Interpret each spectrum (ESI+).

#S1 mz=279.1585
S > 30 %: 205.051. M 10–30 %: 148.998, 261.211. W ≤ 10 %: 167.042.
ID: The ion is C16H23O4+. This scan alone may not settle the call. Much of the strong signal is not assigned to this ion. Elutes at 26.2 min.

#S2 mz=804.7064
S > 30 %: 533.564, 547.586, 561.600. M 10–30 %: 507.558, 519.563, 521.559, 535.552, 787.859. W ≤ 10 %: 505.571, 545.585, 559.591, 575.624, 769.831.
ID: Best ion formula, uncertain: C50H94NO6+. This scan alone may not settle the call. Elutes at 26.6 min.

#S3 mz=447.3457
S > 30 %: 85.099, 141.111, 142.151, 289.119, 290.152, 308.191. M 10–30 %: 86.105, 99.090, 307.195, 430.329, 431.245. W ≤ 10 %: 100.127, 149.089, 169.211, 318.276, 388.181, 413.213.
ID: Best ion formula, uncertain: C28H47O4+. Much of the strong signal is not assigned to this ion. Elutes at 25.6 min.

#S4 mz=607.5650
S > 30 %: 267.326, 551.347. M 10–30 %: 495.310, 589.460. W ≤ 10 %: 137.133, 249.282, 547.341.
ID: The ion is C39H75O4+. This scan alone may not settle the call. Elutes at 25.3 min.

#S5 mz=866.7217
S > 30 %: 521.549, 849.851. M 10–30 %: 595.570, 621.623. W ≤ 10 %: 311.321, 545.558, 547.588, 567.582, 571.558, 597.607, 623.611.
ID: Best ion formula, uncertain: C55H96NO6+. Elutes at 26.4 min.

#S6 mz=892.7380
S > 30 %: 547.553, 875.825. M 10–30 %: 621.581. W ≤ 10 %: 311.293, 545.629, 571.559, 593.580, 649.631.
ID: The ion is C57H98NO6+. This scan alone may not settle the call. Elutes at 26.4 min.

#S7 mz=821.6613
S > 30 %: 541.522 [C34H69O4+], 567.531, 569.527, 595.546 [C41H71O2+]. W ≤ 10 %: 519.506, 539.487, 545.514 [C33H69O5+], 547.520, 593.522, 597.580 [C38H77O4+].
ID: The ion is C51H90NaO6+. Likely class: Glycerolipids. This scan alone may not settle the call. Estimated probability 0.93. Elutes at 26.4 min.

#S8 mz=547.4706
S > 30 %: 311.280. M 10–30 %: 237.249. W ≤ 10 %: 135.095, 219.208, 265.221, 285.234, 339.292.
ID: Best ion formula, uncertain: C35H63O4+. This scan alone may not settle the call. Much of the strong signal is not assigned to this ion. Elutes at 26.9 min.

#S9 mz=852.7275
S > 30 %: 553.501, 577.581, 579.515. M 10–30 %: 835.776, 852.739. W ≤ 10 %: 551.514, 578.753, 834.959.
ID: The ion is C51H98NO8+. Likely class: Glycerolipids. This scan alone may not settle the call. Estimated probability 0.97. Elutes at 25.9 min.

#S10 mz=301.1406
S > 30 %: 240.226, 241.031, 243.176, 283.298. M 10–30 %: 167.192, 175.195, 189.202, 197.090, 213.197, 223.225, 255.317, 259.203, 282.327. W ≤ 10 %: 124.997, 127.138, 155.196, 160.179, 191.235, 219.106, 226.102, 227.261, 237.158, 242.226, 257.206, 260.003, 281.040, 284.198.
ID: Best ion formula, uncertain: C16H22NaO4+. This scan alone may not settle the call. Much of the strong signal is not assigned to this ion. Elutes at 26.3 min.

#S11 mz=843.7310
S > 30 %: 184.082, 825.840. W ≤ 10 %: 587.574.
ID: Best ion formula, uncertain: C49H100N2O6P+. This scan alone may not settle the call. Elutes at 25.3 min.

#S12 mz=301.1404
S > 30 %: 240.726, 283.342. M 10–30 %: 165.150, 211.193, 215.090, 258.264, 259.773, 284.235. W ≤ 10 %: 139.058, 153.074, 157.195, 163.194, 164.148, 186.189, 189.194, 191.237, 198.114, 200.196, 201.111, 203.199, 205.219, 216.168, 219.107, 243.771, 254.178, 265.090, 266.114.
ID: Best ion formula, uncertain: C16H22NaO4+. This scan alone may not settle the call. Much of the strong signal is not assigned to this ion. Elutes at 25.8 min.

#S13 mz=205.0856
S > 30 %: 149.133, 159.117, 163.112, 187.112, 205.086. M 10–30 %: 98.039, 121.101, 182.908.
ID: No annotation. Elutes at 26.4 min.

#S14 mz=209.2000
S > 30 %: 209.201 [precursor]. M 10–30 %: 100.112 [C6H14N+]. W ≤ 10 %: 139.123 [C8H15N2+ loss of C5H10], 149.024, 153.139 [C9H17N2+ loss of C4H8], 166.159 [C11H20N+ loss of C2H5N], 182.191 [C12H24N+ loss of HCN].
ID: C13H25N2+; most likely C13H24N2 as [M+H]+. No structure assigned. Estimated probability 0.81. Elutes at 25.5 min.

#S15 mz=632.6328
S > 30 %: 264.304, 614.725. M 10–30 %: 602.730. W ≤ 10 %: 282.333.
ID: Reads as inorganic or metal-containing ion. Estimated probability 0.80. Elutes at 25.5 min.

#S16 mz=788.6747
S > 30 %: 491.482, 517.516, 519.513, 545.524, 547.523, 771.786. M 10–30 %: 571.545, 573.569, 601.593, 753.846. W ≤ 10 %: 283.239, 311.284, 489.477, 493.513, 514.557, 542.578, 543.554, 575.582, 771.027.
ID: Best ion formula, uncertain: C49H90NO6+. Elutes at 25.7 min.

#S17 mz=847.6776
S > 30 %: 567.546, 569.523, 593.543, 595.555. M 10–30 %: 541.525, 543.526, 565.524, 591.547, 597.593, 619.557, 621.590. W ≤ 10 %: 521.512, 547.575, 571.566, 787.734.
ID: Best ion formula, uncertain: C53H92NaO6+. This scan alone may not settle the call. Elutes at 26.7 min.

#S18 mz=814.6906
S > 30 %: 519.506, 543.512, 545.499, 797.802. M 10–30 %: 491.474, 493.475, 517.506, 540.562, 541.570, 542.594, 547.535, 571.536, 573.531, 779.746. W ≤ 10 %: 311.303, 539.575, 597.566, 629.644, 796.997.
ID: Best ion formula, uncertain: C51H92NO6+. Elutes at 26.0 min.

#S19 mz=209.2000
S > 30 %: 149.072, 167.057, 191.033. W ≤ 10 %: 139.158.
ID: Reads as siloxane background ion. This scan alone may not settle the call. Estimated probability 0.93. Elutes at 26.0 min.

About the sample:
Species: Homo sapiens
Instrument: LTQ Orbitrap Velos
Method: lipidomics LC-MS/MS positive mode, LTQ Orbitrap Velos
Material: hepatocarcinoma cell line cells
Time: 48 h
Treatment: mock infection (no virus)
Extract: chloroform/methanol lipid phase (MPLEx)
Title: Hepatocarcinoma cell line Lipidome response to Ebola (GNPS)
